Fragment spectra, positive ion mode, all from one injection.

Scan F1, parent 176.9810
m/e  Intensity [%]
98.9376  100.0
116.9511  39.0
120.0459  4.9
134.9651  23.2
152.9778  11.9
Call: Likely inorganic or metal-containing ion. Observed at 0.1 min.

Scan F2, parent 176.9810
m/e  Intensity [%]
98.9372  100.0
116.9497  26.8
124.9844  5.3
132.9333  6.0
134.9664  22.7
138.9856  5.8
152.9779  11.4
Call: Likely inorganic or metal-containing ion. Observed at 0.1 min.

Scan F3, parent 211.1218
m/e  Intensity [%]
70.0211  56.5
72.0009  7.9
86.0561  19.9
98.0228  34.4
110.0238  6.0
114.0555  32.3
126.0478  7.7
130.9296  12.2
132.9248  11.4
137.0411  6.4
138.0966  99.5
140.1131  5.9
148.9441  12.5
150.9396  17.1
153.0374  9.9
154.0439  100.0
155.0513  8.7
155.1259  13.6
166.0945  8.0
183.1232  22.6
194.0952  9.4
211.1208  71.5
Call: No confident match or formula. Observed at 0.1 min.

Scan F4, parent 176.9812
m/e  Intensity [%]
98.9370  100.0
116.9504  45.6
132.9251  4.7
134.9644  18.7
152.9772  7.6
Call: Likely inorganic or metal-containing ion. Observed at 0.1 min.

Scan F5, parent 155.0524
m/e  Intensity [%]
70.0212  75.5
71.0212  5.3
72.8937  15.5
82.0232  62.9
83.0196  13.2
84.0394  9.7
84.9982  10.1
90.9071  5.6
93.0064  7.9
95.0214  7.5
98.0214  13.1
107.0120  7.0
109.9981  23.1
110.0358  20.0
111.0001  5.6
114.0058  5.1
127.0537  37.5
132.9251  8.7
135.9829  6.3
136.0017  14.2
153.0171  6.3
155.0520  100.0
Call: Unassigned. Observed at 0.3 min.

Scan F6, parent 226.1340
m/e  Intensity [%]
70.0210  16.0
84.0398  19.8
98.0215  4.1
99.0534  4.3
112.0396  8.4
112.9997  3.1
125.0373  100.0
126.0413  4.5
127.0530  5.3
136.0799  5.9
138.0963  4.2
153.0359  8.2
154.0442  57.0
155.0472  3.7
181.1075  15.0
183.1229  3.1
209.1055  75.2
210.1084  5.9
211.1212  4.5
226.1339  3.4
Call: Tentative composition C14H16N3+. This scan alone may not settle the call. Observed at 0.4 min.

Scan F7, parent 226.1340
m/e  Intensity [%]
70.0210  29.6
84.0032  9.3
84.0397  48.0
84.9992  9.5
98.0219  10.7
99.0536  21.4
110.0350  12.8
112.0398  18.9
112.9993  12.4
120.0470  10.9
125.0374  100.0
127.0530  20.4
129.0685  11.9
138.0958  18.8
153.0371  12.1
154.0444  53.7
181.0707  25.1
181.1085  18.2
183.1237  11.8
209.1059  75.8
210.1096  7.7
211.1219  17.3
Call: Tentative composition C14H16N3+. This scan alone may not settle the call. Some main peaks are unassigned, so the spectrum may be mixed. Observed at 0.4 min.

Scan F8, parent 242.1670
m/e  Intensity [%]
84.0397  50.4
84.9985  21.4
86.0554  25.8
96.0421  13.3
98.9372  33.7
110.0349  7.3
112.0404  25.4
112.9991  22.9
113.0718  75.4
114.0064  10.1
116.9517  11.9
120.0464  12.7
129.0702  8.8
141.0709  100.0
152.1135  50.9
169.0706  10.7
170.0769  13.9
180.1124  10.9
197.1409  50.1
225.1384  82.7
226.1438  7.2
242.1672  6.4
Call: Fragments with one fitting formula: 129.0702 C10H9+. Observed at 0.6 min.

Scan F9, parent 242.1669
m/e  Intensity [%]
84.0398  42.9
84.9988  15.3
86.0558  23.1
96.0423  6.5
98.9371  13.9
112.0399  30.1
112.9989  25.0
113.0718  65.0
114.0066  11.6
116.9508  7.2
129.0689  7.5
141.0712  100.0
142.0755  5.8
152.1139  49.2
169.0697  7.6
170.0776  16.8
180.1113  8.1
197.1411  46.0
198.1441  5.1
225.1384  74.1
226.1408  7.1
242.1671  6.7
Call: No annotation. Observed at 0.6 min.

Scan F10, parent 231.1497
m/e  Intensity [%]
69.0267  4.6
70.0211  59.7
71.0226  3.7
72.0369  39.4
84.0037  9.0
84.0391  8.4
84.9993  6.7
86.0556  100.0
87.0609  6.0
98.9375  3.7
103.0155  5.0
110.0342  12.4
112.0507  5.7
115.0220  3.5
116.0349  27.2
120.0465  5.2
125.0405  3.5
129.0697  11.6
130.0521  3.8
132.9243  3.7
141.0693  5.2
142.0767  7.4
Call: Fragments with one fitting formula: 141.0693 C11H9+, 129.0697 C10H9+. Observed at 0.7 min.

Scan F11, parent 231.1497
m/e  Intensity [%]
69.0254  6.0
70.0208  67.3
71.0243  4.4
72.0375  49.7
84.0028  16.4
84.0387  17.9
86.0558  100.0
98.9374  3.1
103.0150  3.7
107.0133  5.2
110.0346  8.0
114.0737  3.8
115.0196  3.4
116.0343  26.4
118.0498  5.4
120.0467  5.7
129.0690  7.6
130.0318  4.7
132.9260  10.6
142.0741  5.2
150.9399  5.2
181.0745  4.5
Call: Unknown. Observed at 0.7 min.

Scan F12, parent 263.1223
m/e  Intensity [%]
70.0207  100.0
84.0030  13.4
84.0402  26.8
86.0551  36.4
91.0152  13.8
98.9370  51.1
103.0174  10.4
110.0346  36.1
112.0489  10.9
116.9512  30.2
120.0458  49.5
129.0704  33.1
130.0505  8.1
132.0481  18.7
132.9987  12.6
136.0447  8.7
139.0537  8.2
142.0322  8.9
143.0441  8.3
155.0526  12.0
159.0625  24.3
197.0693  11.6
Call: Fragments with one fitting formula: 129.0704 C10H9+, 110.0346 C4H4N3O+. Observed at 0.9 min.

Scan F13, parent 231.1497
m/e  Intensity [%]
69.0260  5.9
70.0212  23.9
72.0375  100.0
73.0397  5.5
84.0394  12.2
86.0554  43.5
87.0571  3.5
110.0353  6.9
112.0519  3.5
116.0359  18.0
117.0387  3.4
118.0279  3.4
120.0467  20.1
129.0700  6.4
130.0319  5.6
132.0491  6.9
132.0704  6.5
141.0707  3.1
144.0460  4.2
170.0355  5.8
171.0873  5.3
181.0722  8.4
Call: Fragments with one fitting formula: 129.0700 C10H9+. Observed at 1.0 min.

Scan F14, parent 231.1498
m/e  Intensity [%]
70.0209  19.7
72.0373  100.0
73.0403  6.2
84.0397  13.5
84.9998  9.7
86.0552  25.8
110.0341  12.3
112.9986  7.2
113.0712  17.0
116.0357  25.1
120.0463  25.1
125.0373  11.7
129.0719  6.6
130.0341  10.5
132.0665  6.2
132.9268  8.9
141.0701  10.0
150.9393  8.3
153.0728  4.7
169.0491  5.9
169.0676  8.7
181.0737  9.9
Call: Fragments with one fitting formula: 141.0701 C11H9+, 113.0712 C5H9N2O+. Observed at 1.0 min.

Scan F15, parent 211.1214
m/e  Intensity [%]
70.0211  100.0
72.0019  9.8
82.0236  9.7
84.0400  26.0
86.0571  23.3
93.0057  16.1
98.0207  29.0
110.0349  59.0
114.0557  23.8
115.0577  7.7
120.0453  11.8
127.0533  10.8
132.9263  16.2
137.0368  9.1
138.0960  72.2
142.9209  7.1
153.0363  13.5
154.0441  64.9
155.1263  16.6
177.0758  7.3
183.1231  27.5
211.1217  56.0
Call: Fragments with one fitting formula: 114.0557 C5H8NO2+. Observed at 1.0 min.

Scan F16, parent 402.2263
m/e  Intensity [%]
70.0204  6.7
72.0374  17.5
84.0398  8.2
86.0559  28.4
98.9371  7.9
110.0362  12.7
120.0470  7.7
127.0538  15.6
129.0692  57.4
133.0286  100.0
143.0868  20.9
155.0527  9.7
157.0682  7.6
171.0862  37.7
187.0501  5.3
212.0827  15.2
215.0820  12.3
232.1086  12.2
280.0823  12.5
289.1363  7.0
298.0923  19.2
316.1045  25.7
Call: Fragments with one fitting formula: 129.0692 C10H9+, 127.0538 C10H7+. Observed at 1.1 min.

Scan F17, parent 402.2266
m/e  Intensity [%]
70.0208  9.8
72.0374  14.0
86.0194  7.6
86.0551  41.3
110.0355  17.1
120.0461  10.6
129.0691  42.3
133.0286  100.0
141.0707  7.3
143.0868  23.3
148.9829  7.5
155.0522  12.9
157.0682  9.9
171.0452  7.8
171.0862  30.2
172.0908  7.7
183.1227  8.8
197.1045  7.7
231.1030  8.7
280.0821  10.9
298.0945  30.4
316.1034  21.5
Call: Fragments with one fitting formula: 141.0707 C11H9+, 129.0691 C10H9+. Observed at 1.1 min.

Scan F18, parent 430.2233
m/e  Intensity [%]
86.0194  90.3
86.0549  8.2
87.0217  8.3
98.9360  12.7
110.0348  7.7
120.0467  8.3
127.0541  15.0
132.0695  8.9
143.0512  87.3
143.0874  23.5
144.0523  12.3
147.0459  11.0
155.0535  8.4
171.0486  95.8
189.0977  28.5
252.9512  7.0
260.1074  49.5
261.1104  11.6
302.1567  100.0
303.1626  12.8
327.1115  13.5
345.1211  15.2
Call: Fragments with one fitting formula: 127.0541 C10H7+, 110.0348 C4H4N3O+. Observed at 1.2 min.

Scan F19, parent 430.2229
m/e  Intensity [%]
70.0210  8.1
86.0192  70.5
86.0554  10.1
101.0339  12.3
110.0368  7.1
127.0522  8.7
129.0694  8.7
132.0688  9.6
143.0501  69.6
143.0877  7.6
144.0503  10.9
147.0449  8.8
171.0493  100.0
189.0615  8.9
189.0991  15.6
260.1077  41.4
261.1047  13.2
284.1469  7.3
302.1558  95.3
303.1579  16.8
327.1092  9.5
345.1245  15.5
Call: Fragments with one fitting formula: 129.0694 C10H9+, 101.0339 C3H5N2O2+. Observed at 1.2 min.

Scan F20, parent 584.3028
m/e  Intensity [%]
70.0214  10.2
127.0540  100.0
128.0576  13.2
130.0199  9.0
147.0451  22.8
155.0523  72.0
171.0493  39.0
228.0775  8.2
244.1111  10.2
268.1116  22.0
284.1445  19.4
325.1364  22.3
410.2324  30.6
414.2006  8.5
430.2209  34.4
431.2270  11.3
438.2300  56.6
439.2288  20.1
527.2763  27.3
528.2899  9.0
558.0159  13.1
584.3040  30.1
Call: Fragments with one fitting formula: 127.0540 C10H7+. Observed at 1.3 min.

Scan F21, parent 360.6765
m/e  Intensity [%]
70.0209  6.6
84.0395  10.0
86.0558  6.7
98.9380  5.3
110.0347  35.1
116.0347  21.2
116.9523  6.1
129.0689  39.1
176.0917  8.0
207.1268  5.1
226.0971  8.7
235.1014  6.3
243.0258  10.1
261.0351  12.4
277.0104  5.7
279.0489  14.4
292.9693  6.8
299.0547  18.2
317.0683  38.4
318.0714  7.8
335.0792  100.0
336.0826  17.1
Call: Fragments with one fitting formula: 116.0347 C4H6NO3+, 110.0347 C4H4N3O+. Observed at 1.3 min.

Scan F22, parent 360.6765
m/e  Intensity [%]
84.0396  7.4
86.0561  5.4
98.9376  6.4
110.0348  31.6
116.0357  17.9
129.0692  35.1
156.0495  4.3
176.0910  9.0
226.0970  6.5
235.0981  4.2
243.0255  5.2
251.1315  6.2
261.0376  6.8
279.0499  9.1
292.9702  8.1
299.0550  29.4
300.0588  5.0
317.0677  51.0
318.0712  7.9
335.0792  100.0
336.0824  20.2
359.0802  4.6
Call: Fragments with one fitting formula: 129.0692 C10H9+, 110.0348 C4H4N3O+. Observed at 1.4 min.

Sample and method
Species: Paenibacillus
Instrument: impact HD
Time: 96 h
Material: bacterial culture extract
Medium: BHI
Study: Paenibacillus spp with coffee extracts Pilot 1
